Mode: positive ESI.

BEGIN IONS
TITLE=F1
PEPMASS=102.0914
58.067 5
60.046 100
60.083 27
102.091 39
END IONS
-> Tentative composition C5H12NO+. RT = 1.2 min

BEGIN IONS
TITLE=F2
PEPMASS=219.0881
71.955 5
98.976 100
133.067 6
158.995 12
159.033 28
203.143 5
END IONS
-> Likely metal adduct ion. (p = 0.71). RT = 1.2 min

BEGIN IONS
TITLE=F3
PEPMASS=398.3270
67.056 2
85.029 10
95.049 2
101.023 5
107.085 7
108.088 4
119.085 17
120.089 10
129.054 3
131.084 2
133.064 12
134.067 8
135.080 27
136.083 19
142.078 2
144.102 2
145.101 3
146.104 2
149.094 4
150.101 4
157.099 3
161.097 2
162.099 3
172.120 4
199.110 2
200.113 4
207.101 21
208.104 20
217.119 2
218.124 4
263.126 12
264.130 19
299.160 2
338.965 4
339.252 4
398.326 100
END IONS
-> Neutral losses: C3H9N to 339.252. Peaks explained: 207.101 C12H15O3+, 135.080 C9H11O+, 133.064 C9H9O+, 119.085 C9H11+. Tentative composition C23H44NO4+. RT = 1.3 min

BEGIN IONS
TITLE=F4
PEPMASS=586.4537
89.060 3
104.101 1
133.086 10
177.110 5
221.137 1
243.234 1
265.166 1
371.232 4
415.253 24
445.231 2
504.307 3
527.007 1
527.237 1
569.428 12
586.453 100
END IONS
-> Neutral losses: NH3 to 569.428. Peaks explained: 569.428 C29H61O10+, 415.253 C18H39O10+, 133.086 C6H13O3+. Tentatively CCCCCCCCCCCOCCOCCOCCOCCOCCOCCOCCOCCOCCO or a related isomer (C29H60O10, [M+NH4]+). (p = 0.50). RT = 1.3 min.
Ranked candidates for C29H60O10 [M+NH4]+: CCCCCCCCCCCOCCOCCOCCOCCOCCOCCOCCOCCOCCO, p=24%; CCCCCCCCCC(C)OCCOCCOCCOCCOCCOCCOCCOCCOCCO (in silico), p=5%; not listed, p=71%

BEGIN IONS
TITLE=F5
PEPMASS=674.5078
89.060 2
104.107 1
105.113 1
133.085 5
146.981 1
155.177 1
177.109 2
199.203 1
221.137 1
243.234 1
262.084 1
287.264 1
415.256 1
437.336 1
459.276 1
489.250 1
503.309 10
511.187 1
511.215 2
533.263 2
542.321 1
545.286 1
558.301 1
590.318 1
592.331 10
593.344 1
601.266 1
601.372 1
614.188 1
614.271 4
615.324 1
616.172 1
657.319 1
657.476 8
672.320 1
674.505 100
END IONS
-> Neutral losses: NH3 to 657.476. Tentative composition C33H72NO12+. The call may need more than this one scan. RT = 1.3 min

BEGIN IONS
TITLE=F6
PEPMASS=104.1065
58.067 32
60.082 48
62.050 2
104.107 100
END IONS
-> [M]+ of C5H14NO; probably Choline, C[N+](C)(C)CCO or a near isomer. (p = 0.84). RT = 1.3 min.
Ranked candidates for C5H14NO [M]+: Choline, C[N+](C)(C)CCO, p=49%; not listed, p=51%

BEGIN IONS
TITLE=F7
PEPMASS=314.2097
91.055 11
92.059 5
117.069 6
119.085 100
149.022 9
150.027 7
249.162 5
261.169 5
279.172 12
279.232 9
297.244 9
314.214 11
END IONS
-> Neutral losses: H2O + NH3 to 279.172. Low-mass fragments fit 119.085 C9H11+, 91.055 C7H7+. Candidate ion formulas, none certain: C20H28NO2+ (49% of fragment height). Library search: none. RT = 1.3 min

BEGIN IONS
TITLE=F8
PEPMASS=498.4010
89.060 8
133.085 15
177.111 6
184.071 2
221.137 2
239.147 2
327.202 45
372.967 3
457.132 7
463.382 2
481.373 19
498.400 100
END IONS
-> Neutral losses: NH3 to 481.373. Assigned ions: 481.373 C25H53O8+, 327.202 C14H31O8+, 239.147 C10H23O6+, 177.111 C8H17O4+, 133.085 C6H13O3+, 89.060 C4H9O2+. Likely formula C25H52O8 ([M+NH4]+, ion C25H56NO8+). (p = 0.96). RT = 1.3 min.
Ranked candidates for C25H52O8 [M+NH4]+: CCCCCCCCCCCOCCOCCOCCOCCOCCOCCOCCO, p=30%; CCCCCCCCCC(C)OCCOCCOCCOCCOCCOCCOCCO (in silico), p=6%; not listed, p=64%

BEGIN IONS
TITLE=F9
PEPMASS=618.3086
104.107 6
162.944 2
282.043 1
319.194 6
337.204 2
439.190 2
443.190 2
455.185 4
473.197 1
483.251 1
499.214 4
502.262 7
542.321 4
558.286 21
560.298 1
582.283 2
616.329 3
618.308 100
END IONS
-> Neutral losses: 2 H2O to 582.283, C2H4O2 to 558.286. Low-mass fragments fit 104.107 C5H14NO+. Formula: undetermined. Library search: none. RT = 1.4 min

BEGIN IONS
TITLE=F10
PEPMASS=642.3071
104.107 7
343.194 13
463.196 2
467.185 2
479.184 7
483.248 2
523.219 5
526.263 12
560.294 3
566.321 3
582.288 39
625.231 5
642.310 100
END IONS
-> Neutral losses: C2H4O2 to 582.288. [2M+NH4]+ of C19H20O4; probably Benzyl butyl phthalate, CCCCOC(=O)c1ccccc1C(=O)OCc1ccccc1 or a near isomer. Another ion of the same compound would help confirm this. (p = 0.73). RT = 1.4 min

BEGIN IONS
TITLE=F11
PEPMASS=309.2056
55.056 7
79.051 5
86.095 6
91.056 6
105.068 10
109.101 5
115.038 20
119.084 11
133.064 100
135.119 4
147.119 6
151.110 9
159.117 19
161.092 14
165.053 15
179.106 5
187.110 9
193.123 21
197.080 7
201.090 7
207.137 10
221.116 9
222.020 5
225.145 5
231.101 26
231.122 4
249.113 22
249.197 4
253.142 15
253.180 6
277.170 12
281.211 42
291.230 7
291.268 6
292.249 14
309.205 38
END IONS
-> Neutral losses: CO to 281.211, C4H8 to 253.142. Peaks explained: 281.211 C17H29O3+, 193.123 C12H17O2+, 133.064 C9H9O+. Tentative composition C18H29O4+. (p = 0.70). RT = 1.4 min

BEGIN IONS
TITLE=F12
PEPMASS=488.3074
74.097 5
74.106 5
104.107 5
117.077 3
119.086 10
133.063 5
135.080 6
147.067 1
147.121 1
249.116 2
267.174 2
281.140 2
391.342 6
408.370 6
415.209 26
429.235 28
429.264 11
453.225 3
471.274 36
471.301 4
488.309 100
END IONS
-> Neutral losses: C3H9N to 429.235. Tentative composition C23H48NNaO6P+. This scan alone may not settle the call. RT = 1.4 min

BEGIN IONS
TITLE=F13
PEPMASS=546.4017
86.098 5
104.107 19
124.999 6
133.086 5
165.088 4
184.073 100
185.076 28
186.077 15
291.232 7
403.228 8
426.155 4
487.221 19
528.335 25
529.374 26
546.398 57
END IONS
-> Neutral losses: NH3 to 529.374. Low-mass fragments fit 104.107 C5H14NO+. Formula: undetermined. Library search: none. RT = 1.4 min

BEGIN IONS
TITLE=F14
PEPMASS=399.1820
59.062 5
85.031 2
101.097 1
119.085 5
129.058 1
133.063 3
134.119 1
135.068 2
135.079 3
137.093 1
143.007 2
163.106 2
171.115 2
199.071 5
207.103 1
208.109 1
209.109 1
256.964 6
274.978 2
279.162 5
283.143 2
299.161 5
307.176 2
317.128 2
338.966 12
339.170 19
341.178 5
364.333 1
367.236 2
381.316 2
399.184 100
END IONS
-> Low-mass fragments fit 163.106 C6H15N2O3+, 134.119 C6H16NO2+, 101.097 C6H13O+, 59.062 C2H7N2+. Formula: undetermined. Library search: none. RT = 1.5 min

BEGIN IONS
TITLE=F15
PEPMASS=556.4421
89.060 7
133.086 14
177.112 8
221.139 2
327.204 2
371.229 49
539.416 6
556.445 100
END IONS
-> Neutral losses: NH3 to 539.416. Peaks explained: 371.229 C16H35O9+, 177.112 C8H17O4+, 133.086 C6H13O3+. [M+NH4]+ of C28H58O9; probably Octaethylene glycol monododecyl ether, CCCCCCCCCCCCOCCOCCOCCOCCOCCOCCOCCOCCO or a near isomer. Class: Organooxygen compounds. (p = 0.71). RT = 1.5 min.
Ranked candidates for C28H58O9 [M+NH4]+: Octaethylene glycol monododecyl ether, CCCCCCCCCCCCOCCOCCOCCOCCOCCOCCOCCOCCO, p=71%; not listed, p=29%

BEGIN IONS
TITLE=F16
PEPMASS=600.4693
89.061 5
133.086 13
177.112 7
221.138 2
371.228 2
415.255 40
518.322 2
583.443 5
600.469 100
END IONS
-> Neutral losses: NH3 to 583.443. Fragments: 415.255 C18H39O10+, 133.086 C6H13O3+. Tentatively Polidocanol, CCCCCCCCCCCCOCCOCCOCCOCCOCCOCCOCCOCCOCCO or a related isomer (C30H62O10, [M+NH4]+). (p = 0.65). RT = 1.5 min.
Ranked candidates for C30H62O10 [M+NH4]+: Polidocanol, CCCCCCCCCCCCOCCOCCOCCOCCOCCOCCOCCOCCOCCO, p=65%; CCCCCCCCCCC(C)OCCOCCOCCOCCOCCOCCOCCOCCOCCO (in silico), p=3%; not listed, p=32%

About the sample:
Run type: pooled QC
Project: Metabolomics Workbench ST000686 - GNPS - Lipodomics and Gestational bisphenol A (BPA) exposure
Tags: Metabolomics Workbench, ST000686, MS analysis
